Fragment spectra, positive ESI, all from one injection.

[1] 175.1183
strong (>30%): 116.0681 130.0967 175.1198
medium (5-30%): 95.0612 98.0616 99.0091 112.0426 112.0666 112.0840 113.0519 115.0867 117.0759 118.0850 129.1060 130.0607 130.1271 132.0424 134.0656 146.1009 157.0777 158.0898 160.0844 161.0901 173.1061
[M+H]+ of C6H14N4O2; best candidate, uncertain: Arginine, NC(N)=NCCCC(N)C(=O)O. This scan alone may not settle the call. Estimated probability 0.60. Retention time: 0.3 min.
Candidates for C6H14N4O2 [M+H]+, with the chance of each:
- Arginine, NC(N)=NCCCC(N)C(=O)O: 60%
- 3-amino-5-(diaminomethylideneamino)pentanoic acid, N=C(N)NCCC(N)CC(=O)O: 4%
- something else: 36%
Assigned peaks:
- 95.0612: C5H7N2+ (loss of CH8N2O2)
- 115.0867: C5H11N2O+ (loss of CH4N2O)
- 130.0607: C4H8N3O2+ (loss of C2H7N)
- 130.0967: C5H12N3O+ (loss of CH3NO)
- 175.1198: C6H15N4O2+ precursor

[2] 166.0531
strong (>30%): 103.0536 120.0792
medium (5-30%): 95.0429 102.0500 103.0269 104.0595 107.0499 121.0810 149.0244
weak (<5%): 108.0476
Fragments with one fitting formula: 103.0536 C8H7+. No confident formula. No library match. Retention time: 0.3 min.

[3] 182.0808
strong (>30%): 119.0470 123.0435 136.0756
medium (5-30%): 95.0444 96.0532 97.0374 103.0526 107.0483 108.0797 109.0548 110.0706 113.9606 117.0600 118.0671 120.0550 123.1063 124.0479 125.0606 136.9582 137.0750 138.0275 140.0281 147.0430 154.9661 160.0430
The ion is C9H12NO3+. This scan alone may not settle the call. Much of the strong signal is not assigned to this ion. Retention time: 0.3 min.

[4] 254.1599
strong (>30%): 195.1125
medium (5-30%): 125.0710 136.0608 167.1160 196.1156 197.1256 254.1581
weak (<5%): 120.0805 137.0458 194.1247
[M+H]+ of C11H19N5O2; a weak lead is Verpacamide A, NC(N)=NCCCC1NC(=O)C2CCCN2C1=O or something close to it. Class: Carboxylic acids and derivatives. Estimated probability 0.65. Retention time: 0.5 min.
Candidates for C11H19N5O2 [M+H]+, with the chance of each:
- Verpacamide A, NC(N)=NCCCC1NC(=O)C2CCCN2C1=O: 65%
- something else: 35%
Assigned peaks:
- 120.0805: C8H10N+
- 125.0710: C6H9N2O+
- 136.0608: C5H6N5+
- 137.0458: C5H5N4O+
- 167.1160: C7H13N5+•
- 195.1125: C10H15N2O2+ (loss of CH5N3)
- 254.1581: C11H20N5O2+ precursor

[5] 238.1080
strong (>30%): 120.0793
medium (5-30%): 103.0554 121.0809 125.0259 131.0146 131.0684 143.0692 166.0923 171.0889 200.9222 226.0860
Ion C12H16NO4+, likely [M+H]+ of C12H15NO4; structure open. This scan alone may not settle the call. Estimated probability 0.71. Retention time: 3.1 min.
Candidates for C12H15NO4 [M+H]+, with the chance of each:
- N-lactoyl-phenylalanine, CC(O)C(=O)NC(Cc1ccccc1)C(=O)O: 17%
- something else: 83%
Assigned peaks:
- 120.0793: C8H10N+
- 143.0692: C7H11O3+ (loss of C5H5NO)

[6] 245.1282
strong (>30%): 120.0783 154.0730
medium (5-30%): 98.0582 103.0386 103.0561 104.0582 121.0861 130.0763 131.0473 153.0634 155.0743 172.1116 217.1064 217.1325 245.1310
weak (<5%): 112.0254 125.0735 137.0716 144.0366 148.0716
The ion is C14H17N2O2+. This scan alone may not settle the call. Retention time: 3.1 min.

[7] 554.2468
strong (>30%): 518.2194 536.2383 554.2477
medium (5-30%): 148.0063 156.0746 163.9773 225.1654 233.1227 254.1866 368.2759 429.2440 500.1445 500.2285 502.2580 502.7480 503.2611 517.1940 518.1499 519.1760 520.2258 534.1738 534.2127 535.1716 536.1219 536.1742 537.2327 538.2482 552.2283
Tentative composition C29H36N3O8+. This scan alone may not settle the call. Retention time: 4.4 min.

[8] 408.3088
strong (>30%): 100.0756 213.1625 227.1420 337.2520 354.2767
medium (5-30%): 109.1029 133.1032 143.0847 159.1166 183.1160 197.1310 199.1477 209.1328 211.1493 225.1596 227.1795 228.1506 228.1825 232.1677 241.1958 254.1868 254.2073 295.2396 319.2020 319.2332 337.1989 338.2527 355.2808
Ion C24H42NO4+, likely [M+H]+ of C24H41NO4; structure open. Class: Steroids and steroid derivatives. This scan alone may not settle the call. Estimated probability 0.71. Retention time: 4.6 min.
Candidates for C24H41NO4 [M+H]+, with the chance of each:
- CC(CCC(N)=O)C1CCC2C3C(O)CC4CC(O)CCC4(C)C3CC(O)C12C: 33%
- CC(CCC(=O)O)C1CCC2C3C(O)CC4CC(N)CCC4(C)C3CC(O)C12C: 7%
- something else: 60%
Assigned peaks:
- 100.0756: C5H10NO+
- 143.0847: C11H11+
- 159.1166: C12H15+
- 183.1160: C14H15+
- 197.1310: C15H17+
- 199.1477: C15H19+
- 209.1328: C16H17+
- 213.1625: C16H21+
- 232.1677: C15H22NO+
- 295.2396: C22H31+
- 337.2520: C24H33O+ (loss of H9NO3)
- 354.2767: C24H36NO+ (loss of 3 H2O)

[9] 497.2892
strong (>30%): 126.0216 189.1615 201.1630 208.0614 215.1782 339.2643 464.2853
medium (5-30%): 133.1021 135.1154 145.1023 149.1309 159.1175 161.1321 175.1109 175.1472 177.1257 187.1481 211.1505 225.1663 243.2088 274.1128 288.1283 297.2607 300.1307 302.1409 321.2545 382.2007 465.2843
The ion is C27H45O6S+. This scan alone may not settle the call. Much of the strong signal is not assigned to this ion. Retention time: 4.8 min.

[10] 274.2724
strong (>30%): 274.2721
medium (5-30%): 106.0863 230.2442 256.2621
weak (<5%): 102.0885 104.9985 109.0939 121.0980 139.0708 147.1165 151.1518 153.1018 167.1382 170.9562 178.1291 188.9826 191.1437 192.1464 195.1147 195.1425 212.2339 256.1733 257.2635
Ion C16H36NO2+, likely [M+H]+ of C16H35NO2; structure open. This scan alone may not settle the call. Estimated probability 0.83. Retention time: 4.8 min.
Candidates, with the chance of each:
- Palmitic acid, CCCCCCCCCCCCCCCC(=O)O as [M+NH4]+: 13%
- Lauryldiethanolamine, CCCCCCCCCCCCN(CCO)CCO as [M+H]+: 4%
- something else: 83%
Assigned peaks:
- 106.0863: C4H12NO2+
- 256.2621: C16H34NO+ (loss of H2O)
- 274.2721: C16H36NO2+ precursor

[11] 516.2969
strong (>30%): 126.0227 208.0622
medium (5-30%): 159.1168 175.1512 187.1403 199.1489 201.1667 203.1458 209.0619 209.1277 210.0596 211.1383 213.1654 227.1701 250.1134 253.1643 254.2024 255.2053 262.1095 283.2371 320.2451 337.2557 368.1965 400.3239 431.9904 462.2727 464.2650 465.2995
[M+H]+ of C26H45NO7S; a weak lead is CC(CCC(=O)NCCS(=O)(=O)O)C1C(O)CC2C3C(O)CC4CC(O)CCC4(C)C3CCC21C or something close to it. Class: Steroids and steroid derivatives. Estimated probability 0.60. Retention time: 4.8 min.
Candidates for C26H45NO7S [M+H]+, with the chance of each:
- CC(CCC(=O)NCCS(=O)(=O)O)C1CCC2C3(O)CCC4CC(O)CCC4(C)C3CC(O)C12C: 7%
- CC(CCC(=O)NCCS(=O)(=O)O)C1C(O)CC2C3C(O)CC4CC(O)CCC4(C)C3CCC21C: 6%
- Taurocholic acid, CC(CCC(=O)NCCS(=O)(=O)O)C1CCC2C3C(O)CC4CC(O)CCC4(C)C3CC(O)C12C: 4%
- something else: 83%
Assigned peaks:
- 126.0227: C2H8NO3S+
- 159.1168: C12H15+
- 175.1512: C10H23S+
- 199.1489: C15H19+
- 201.1667: C12H25S+
- 203.1458: C11H23OS+
- 208.0622: C7H14NO4S+
- 209.0619: C11H13O2S+
- 210.0596: C6H12NO7+
- 213.1654: C13H25S+
- 253.1643: C11H25O6+
- 254.2024: C19H26+•
- 262.1095: C11H20NO4S+
- 400.3239: C23H46NO2S+
- 464.2650: C22H42NO7S+ (loss of C4H4)

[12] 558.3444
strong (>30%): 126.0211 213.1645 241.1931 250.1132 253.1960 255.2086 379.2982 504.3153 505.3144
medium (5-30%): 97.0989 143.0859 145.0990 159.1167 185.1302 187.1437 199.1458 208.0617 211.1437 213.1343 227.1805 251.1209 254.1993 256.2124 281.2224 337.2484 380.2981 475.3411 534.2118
The ion is C29H52NO7S+. Estimated probability 1.00. Retention time: 4.9 min.
Assigned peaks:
- 126.0211: C2H8NO3S+
- 143.0859: C11H11+
- 159.1167: C12H15+
- 213.1645: C16H21+
- 227.1805: C17H23+
- 241.1931: C18H25+
- 255.2086: C19H27+
- 379.2982: C27H39O+
- 504.3153: C29H46NO4S+ (loss of 3 H2O)
- 505.3144: C26H49O7S+ (loss of C3H3N)

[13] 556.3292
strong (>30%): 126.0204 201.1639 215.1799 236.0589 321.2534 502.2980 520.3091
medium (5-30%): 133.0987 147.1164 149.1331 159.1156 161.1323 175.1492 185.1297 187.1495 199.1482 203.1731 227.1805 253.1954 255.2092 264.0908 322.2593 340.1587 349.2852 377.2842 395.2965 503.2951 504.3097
Ion C29H50NO7S+, likely [M+H]+ of C29H49NO7S; structure open. Class: Steroids and steroid derivatives. Estimated probability 0.84. Retention time: 5.0 min.
Candidates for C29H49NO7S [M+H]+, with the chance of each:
- CC(C(=O)CCC(C)C1CCC2C3C(O)CC4CC(O)CCC4(C)C3CCC12C)C(=O)NCCS(=O)(=O)O (in silico): 23%
- something else: 77%
Assigned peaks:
- 147.1164: C11H15+
- 149.1331: C11H17+
- 159.1156: C12H15+
- 161.1323: C12H17+
- 199.1482: C15H19+
- 201.1639: C15H21+
- 215.1799: C16H23+
- 236.0589: C8H14NO5S+
- 253.1954: C19H25+
- 255.2092: C19H27+
- 264.0908: C10H18NO5S+
- 340.1587: C17H26NO4S+
- 502.2980: C29H44NO4S+ (loss of 3 H2O)
- 520.3091: C29H46NO5S+ (loss of 2 H2O)

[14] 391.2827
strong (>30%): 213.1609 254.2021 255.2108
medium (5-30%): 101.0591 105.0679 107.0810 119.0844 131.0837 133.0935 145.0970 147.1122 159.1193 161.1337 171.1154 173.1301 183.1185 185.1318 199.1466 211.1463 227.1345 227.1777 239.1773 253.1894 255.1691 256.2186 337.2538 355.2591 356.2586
Ion C24H39O4+, likely [M+H]+ of C24H38O4; structure open. Class: Steroids and steroid derivatives. This scan alone may not settle the call. Estimated probability 0.75. Retention time: 5.5 min.
Candidates, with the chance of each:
- CC(CCC(=O)O)C1CCC2C3CC(=O)C4CC(O)CCC4(C)C3CCC12C as [M+H]+: 14%
- 3beta,7beta-Dihydroxychol-5-en-24-oic Acid, CC(CCC(=O)O)C1CCC2C3C(O)C=C4CC(O)CCC4(C)C3CCC12C as [M+H]+: 6%
- Muricholic acid, CC(CCC(=O)O)C1CCC2C3C(O)C(O)C4CC(O)CCC4(C)C3CCC12C as [M+H-H2O]+: 4%
- 12alpha-hydroxy-3-oxo-5beta-cholan-24-oate, CC(CCC(=O)O)C1CCC2C3CCC4CC(=O)CCC4(C)C3CC(O)C12C as [M+H]+: 3%
- something else: 73%
Assigned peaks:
- 101.0591: C5H9O2+
- 119.0844: C9H11+
- 171.1154: C13H15+
- 185.1318: C14H17+
- 199.1466: C15H19+
- 211.1463: C16H19+
- 227.1777: C17H23+
- 254.2021: C19H26+•
- 255.2108: C19H27+
- 256.2186: C19H28+•
- 337.2538: C24H33O+ (loss of 3 H2O)

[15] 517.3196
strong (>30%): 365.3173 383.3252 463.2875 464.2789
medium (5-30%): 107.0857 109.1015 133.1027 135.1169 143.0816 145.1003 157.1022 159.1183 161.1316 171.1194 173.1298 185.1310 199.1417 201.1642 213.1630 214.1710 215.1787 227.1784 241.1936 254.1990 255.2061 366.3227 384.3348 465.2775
Ion C27H49O7S+, likely [M+H]+ of C27H48O7S; structure open. Class: Steroids and steroid derivatives. Estimated probability 0.86. Retention time: 5.5 min.
Candidates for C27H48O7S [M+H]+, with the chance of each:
- CC(CCCC(C)C1CCC2C3C(O)CC4CC(O)CCC4(C)C3CC(O)C12C)COS(=O)(=O)O (in silico): 13%
- something else: 87%
Assigned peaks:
- 107.0857: C8H11+
- 109.1015: C8H13+
- 135.1169: C10H15+
- 145.1003: C11H13+
- 161.1316: C12H17+
- 171.1194: C10H19S+
- 185.1310: C14H17+
- 201.1642: C15H21+
- 213.1630: C16H21+
- 215.1787: C16H23+
- 227.1784: C17H23+
- 241.1936: C18H25+
- 463.2875: C27H43O4S+ (loss of 3 H2O)

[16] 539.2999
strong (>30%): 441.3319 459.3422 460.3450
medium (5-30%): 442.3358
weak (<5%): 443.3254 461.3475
Ion C27H48NaO7S+, likely [M+Na]+ of C27H48O7S; structure open. This scan alone may not settle the call. Estimated probability 0.72. Retention time: 5.5 min.
Assigned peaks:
- 441.3319: C27H46NaO3+ (loss of H2O4S)
- 459.3422: C27H48NaO4+ (loss of SO3)

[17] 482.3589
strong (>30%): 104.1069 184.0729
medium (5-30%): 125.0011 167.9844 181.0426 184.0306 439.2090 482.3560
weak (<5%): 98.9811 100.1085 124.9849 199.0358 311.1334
Likely the lipid LPC O-16:0 (C24H52NO6P, [M+H]+). Estimated probability 0.86. Retention time: 6.1 min.
Assigned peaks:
- 104.1069: C5H14NO+
- 184.0729: C5H15NO4P+
- 199.0358: C5H12O6P+
- 482.3560: C24H53NO6P+ precursor

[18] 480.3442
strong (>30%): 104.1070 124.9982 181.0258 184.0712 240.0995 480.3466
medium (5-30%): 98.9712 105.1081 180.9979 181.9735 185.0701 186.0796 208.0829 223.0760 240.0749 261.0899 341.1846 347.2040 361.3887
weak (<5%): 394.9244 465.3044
Tentative composition C24H51NO6P+. This scan alone may not settle the call. Estimated probability 0.87. Retention time: 6.1 min.
Assigned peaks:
- 104.1070: C5H14NO+
- 181.0258: C5H10O5P+
- 240.0995: C8H19NO5P+
- 480.3466: C24H51NO6P+ precursor

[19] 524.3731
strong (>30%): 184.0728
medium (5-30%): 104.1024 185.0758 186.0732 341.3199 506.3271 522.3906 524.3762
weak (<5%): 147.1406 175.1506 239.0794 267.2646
The ion is C26H55NO7P+. Class: Glycerophospholipids. This scan alone may not settle the call. Estimated probability 0.95. Retention time: 6.4 min.
Assigned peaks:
- 184.0728: C5H15NO4P+
- 341.3199: C25H41+

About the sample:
Source given for the study: animalia
Mass spectrometer: maXis
Preparation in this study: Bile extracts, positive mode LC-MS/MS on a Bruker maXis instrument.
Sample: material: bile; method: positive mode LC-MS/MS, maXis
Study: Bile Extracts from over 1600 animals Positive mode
Keywords: Bile Acids, Animals, Bile Salts
